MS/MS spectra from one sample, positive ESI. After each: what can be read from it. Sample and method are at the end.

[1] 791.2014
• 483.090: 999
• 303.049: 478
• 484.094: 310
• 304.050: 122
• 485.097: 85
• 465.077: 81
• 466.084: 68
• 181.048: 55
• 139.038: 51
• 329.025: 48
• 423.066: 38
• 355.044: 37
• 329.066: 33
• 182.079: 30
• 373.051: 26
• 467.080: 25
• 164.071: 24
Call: Best ion formula, uncertain: C36H39O20+. (p = 0.59). Eluted at 2.5 min.
Candidates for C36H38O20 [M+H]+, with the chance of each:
  11% CC1OC(OCC2OC(Oc3c(-c4ccc(O)c(O)c4)oc4c(C(CC(=O)O)c5ccc(O)c(O)c5)c(O)cc(O)c4c3=O)C(O)C(O)C2O)C(O)C(O)C1O (in silico)
  89% not listed
Fragment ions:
  139.038 C7H7O3+
  181.048 C9H9O4+
  303.049 C15H11O7+
  329.025 C16H9O8+
  465.077 C24H17O10+
  483.090 C24H19O11+

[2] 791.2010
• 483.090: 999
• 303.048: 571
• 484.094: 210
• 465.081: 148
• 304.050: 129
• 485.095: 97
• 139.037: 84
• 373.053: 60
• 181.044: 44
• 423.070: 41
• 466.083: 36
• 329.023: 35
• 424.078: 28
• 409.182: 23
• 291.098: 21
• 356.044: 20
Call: Best ion formula, uncertain: C36H39O20+. (p = 0.59). Eluted at 2.5 min.
Candidates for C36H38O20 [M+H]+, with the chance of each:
  11% CC1OC(OCC2OC(Oc3c(-c4ccc(O)c(O)c4)oc4c(C(CC(=O)O)c5ccc(O)c(O)c5)c(O)cc(O)c4c3=O)C(O)C(O)C2O)C(O)C(O)C1O (in silico)
  89% not listed
Fragment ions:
  139.037 C7H7O3+
  303.048 C15H11O7+
  373.053 C18H13O9+
  465.081 C24H17O10+
  483.090 C24H19O11+

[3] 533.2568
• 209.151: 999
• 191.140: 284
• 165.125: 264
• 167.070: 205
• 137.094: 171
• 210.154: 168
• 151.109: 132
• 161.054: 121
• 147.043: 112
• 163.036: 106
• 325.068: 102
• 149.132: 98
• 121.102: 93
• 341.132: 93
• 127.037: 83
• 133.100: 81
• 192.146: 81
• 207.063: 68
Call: Best ion formula, uncertain: C25H41O12+. This scan alone may not settle the call. Some main peaks are unassigned, so the spectrum may be mixed. Eluted at 2.6 min.

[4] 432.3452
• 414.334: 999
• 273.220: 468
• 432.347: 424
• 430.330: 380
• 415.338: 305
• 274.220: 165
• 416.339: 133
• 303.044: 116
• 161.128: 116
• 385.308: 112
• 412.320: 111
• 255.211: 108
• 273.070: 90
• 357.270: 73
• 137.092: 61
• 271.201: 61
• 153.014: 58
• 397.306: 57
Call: Ion C27H46NO3+, likely [M+H]+ of C27H45NO3; structure open. Likely class: Steroids and steroid derivatives. This scan alone may not settle the call. (p = 0.92). Eluted at 2.9 min.
Candidates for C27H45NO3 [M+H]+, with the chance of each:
  16% CC1CNC2(OC3CC4C5CCC6CC(O)CCC6(C)C5CCC4(C)C3C2C)C(O)C1
  8% Peimine, CC1CCC2N(C1)CC1C3CC4C(CC(O)C5CC(O)CCC54C)C3CCC1C2(C)O
  8% CC1CNC2C(C)C3C(CC4C5CCC6CC(O)CCC6(C)C5CCC43C)OC2(O)C1
  4% CC1CNC2(CC1O)OC1CC3C4CCC5CC(O)CCC5(C)C4CCC3(C)C1C2C
  64% not listed
Fragment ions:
  273.220 C19H29O+
  385.308 C26H41O2+ (loss of CH5NO)
  397.306 C27H41O2+ (loss of H2O + NH3)
  414.334 C27H44NO2+ (loss of H2O)
  432.347 C27H46NO3+ (precursor)

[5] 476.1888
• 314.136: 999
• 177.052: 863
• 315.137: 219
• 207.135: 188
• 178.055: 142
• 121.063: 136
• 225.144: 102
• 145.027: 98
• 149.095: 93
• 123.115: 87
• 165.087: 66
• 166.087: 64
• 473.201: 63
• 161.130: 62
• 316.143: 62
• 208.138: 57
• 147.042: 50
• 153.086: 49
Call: Neutral losses: C6H10O5 to 314.136. By mass alone: 149.095 C10H13O+. No confident formula. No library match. Eluted at 2.4 min.

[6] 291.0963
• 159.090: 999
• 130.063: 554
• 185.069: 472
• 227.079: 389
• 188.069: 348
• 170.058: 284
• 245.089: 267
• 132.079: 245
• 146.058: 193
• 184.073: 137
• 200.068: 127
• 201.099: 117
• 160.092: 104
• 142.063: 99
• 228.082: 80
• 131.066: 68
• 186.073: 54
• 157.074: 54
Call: [M+H]+ of C14H14N2O5; best candidate, uncertain: Malonyltryptophan, O=C(O)CC(=O)NC(Cc1c[nH]c2ccccc12)C(=O)O. Likely class: Carboxylic acids and derivatives. (p = 0.67). Eluted at 2.8 min.
Candidates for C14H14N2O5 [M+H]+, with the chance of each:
  67% Malonyltryptophan, O=C(O)CC(=O)NC(Cc1c[nH]c2ccccc12)C(=O)O
  33% not listed
Fragment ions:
  130.063 C9H8N+
  157.074 C10H9N2+
  159.090 C10H11N2+
  170.058 C11H8NO+
  185.069 C11H9N2O+
  188.069 C11H10NO2+
  227.079 C13H11N2O2+ (loss of CH2O2 + H2O)
  245.089 C13H13N2O3+ (loss of CH2O2)

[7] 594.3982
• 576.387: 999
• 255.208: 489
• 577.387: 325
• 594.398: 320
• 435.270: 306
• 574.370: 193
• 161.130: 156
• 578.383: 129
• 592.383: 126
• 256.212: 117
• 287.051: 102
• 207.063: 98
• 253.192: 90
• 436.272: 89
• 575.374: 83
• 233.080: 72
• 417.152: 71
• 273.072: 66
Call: Ion C33H56NO8+, likely [M+H]+ of C33H55NO8; structure open. Likely class: Steroids and steroid derivatives. (p = 0.90). Eluted at 2.8 min.
Candidates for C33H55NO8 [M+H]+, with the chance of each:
  18% CC1CNC2(OC3CC4C5CCC6CC(OC7OC(CO)C(O)C(O)C7O)CCC6(C)C5CCC4(C)C3C2C)C(O)C1 (in silico)
  82% not listed
Fragment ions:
  207.063 C11H11O4+
  233.080 C13H13O4+
  253.192 C19H25+
  255.208 C19H27+
  435.270 C25H39O6+
  576.387 C33H54NO7+ (loss of H2O)
  594.398 C33H56NO8+ (precursor)

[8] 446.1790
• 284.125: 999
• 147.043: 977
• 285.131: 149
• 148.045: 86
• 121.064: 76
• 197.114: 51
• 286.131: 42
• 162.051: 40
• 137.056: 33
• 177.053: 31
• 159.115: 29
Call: [M+H]+ of C23H27NO8; a weak lead is O=C(C=Cc1ccc(OC2OC(CO)C(O)C(O)C2O)cc1)NCCc1ccc(O)cc1 or something close to it. Likely class: Organooxygen compounds. (p = 0.52). Eluted at 2.6 min.
Candidates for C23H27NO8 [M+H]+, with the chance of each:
  30% O=C(C=Cc1ccc(O)cc1)NCCc1ccc(OC2OC(CO)C(O)C(O)C2O)cc1
  30% O=C(C=Cc1ccc(OC2OC(CO)C(O)C(O)C2O)cc1)NCCc1ccc(O)cc1
  40% not listed
Fragment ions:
  121.064 C8H9O+
  147.043 C9H7O2+
  284.125 C17H18NO3+

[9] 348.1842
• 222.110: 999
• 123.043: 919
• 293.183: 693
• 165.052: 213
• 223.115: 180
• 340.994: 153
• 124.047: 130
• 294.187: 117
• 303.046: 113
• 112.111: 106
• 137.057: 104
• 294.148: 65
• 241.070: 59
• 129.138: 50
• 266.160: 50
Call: By mass alone: 129.138 C7H17N2+, 112.111 C7H14N+. No confident formula. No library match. Eluted at 2.8 min.

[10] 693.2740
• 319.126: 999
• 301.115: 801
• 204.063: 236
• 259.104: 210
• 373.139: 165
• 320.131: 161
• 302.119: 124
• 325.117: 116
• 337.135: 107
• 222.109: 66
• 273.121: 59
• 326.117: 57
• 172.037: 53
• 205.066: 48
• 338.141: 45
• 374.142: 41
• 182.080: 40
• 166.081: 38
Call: Ion C35H41N4O11+, likely [M+H]+ of C35H40N4O11; structure open. (p = 0.71). Eluted at 2.9 min.
Candidates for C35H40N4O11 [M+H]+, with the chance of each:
  11% COC(=O)C1C(=O)c2c([nH]c(Cc3[nH]c(C=O)c(C)c3CCO)c2C)C1c1[nH]c(C=C2NC(=O)C(C(O)CO)=C2CO)c(C)c1CCC(=O)O (in silico)
  89% not listed
Fragment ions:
  172.037 C10H6NO2+
  182.080 C9H12NO3+
  204.063 C9H8N4O2+•
  259.104 C14H15N2O3+
  273.121 C15H17N2O3+
  301.115 C16H17N2O4+
  319.126 C16H19N2O5+
  325.117 C18H17N2O4+
  326.117 C10H20N3O9+
  337.135 C16H21N2O6+

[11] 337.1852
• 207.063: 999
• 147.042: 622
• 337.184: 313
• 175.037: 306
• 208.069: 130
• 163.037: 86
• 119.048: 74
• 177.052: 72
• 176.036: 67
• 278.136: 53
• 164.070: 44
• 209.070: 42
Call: [M+H]+ of C16H24N4O4; best candidate, uncertain: Sinapoylagmatine, COc1cc(C=CC(=O)NCCCCN=C(N)N)cc(OC)c1O. (p = 0.65). Eluted at 2.4 min.
Candidates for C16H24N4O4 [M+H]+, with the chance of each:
  65% Sinapoylagmatine, COc1cc(C=CC(=O)NCCCCN=C(N)N)cc(OC)c1O
  35% not listed
Fragment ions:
  119.048 C8H7O+
  147.042 C7H5N3O+•
  163.037 C9H7O3+
  164.070 C9H10NO2+
  175.037 C10H7O3+
  177.052 C10H9O3+
  207.063 C11H11O4+
  278.136 C15H20NO4+ (loss of CH5N3)
  337.184 C16H25N4O4+ (precursor)

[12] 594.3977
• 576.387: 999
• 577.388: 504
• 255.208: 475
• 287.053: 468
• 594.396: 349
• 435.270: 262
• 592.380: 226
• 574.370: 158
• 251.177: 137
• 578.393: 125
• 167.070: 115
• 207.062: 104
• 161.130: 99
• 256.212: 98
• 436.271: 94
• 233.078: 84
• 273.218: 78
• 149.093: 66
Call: Ion C33H56NO8+, likely [M+H]+ of C33H55NO8; structure open. Likely class: Steroids and steroid derivatives. (p = 0.89). Eluted at 2.9 min.
Candidates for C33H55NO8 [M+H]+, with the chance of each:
  18% CC1CNC2(OC3CC4C5CCC6CC(OC7OC(CO)C(O)C(O)C7O)CCC6(C)C5CCC4(C)C3C2C)C(O)C1 (in silico)
  82% not listed
Fragment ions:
  251.177 C19H23+
  255.208 C19H27+
  273.218 C19H29O+
  287.053 C15H11O6+
  435.270 C25H39O6+
  576.387 C33H54NO7+ (loss of H2O)
  594.396 C33H56NO8+ (precursor)

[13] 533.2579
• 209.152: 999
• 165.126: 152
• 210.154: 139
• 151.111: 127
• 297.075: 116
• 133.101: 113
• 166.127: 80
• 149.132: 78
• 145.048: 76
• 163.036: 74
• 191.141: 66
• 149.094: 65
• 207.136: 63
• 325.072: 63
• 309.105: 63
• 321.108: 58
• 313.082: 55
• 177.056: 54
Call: Best ion formula, uncertain: C25H41O12+. This scan alone may not settle the call. (p = 0.68). Eluted at 2.6 min.
Fragment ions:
  145.048 C6H9O4+
  149.132 C11H17+
  151.111 C10H15O+
  165.126 C11H17O+
  191.141 C13H19O+
  207.136 C13H19O2+
  209.152 C13H21O2+

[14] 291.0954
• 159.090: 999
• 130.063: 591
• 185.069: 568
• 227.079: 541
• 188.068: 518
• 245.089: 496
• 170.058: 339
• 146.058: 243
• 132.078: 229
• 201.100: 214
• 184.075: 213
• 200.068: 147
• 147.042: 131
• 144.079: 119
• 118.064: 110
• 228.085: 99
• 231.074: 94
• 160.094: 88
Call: [M+H]+ of C14H14N2O5; best candidate, uncertain: Malonyltryptophan, O=C(O)CC(=O)NC(Cc1c[nH]c2ccccc12)C(=O)O. Likely class: Carboxylic acids and derivatives. (p = 0.67). Eluted at 2.4 min.
Candidates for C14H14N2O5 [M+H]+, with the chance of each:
  67% Malonyltryptophan, O=C(O)CC(=O)NC(Cc1c[nH]c2ccccc12)C(=O)O
  33% not listed
Fragment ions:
  118.064 C8H8N+
  130.063 C9H8N+
  146.058 C9H8NO+
  147.042 C9H7O2+
  159.090 C10H11N2+
  170.058 C11H8NO+
  184.075 C12H10NO+
  185.069 C11H9N2O+
  188.068 C11H10NO2+
  201.100 C12H13N2O+ (loss of C2H2O4)
  227.079 C13H11N2O2+ (loss of CH2O2 + H2O)
  231.074 C12H11N2O3+ (loss of C2H4O2)

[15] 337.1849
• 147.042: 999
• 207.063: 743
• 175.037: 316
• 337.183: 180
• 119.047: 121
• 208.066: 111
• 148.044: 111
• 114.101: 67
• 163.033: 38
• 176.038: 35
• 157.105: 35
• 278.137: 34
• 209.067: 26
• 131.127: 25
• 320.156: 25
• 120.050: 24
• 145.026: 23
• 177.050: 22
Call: [M+H]+ of C16H24N4O4; best candidate, uncertain: Sinapoylagmatine, COc1cc(C=CC(=O)NCCCCN=C(N)N)cc(OC)c1O. Likely class: Cinnamic acids and derivatives. (p = 0.64). Eluted at 2.4 min.
Candidates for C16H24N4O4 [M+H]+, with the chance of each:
  64% Sinapoylagmatine, COc1cc(C=CC(=O)NCCCCN=C(N)N)cc(OC)c1O
  36% not listed
Fragment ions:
  114.101 C5H12N3+
  119.047 C8H7O+
  147.042 C9H7O2+
  175.037 C10H7O3+
  207.063 C11H11O4+
  337.183 C16H25N4O4+ (precursor)

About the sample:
Source: Solanum lycopersicum
MS platform: maXis
Method: maXis QTOF, C18, positive mode
Material: petiole
Project: 3D Nightshade MaXis
